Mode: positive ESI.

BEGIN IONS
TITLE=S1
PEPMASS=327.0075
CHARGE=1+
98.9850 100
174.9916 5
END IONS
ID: Best ion formula, uncertain: C9H19Cl3O4P+.

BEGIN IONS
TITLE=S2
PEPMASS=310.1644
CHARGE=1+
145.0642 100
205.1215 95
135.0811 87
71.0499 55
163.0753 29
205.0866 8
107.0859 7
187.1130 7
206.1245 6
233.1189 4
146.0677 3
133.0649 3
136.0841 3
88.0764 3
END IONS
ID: Ion C16H24NO5+, likely [M+NH4]+ of C16H20O5; structure open.

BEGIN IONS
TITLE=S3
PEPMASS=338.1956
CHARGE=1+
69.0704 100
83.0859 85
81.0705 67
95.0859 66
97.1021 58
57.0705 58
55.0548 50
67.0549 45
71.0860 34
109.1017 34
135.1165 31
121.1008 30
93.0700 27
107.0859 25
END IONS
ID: Best ion formula, uncertain: C18H28NO5+. This spectrum alone may not be enough to confirm it.
Peak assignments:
  55.0548 C4H7+
  57.0705 C4H9+
  67.0549 C5H7+
  69.0704 C5H9+
  71.0860 C5H11+
  81.0705 C6H9+
  83.0859 C6H11+
  93.0700 C7H9+
  95.0859 C7H11+
  97.1021 C7H13+
  107.0859 C8H11+
  109.1017 C8H13+
  121.1008 C9H13+
  135.1165 C10H15+

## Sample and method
Species named by the depositors: Rattus norvegicus
Instrument: Thermo Q Exactive HF-X Orbitrap
Preparation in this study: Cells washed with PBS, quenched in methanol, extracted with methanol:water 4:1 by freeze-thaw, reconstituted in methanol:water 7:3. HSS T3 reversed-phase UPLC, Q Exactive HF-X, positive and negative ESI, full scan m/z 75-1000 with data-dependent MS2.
Method: positive ion mode, reversed phase HSS T3
Run details: material: Rat H9C2 cell line; chromatography: Reversed phase; ACQUITY UPLC HSS T3 (100 x 2.1mm,1.8um)
Dataset: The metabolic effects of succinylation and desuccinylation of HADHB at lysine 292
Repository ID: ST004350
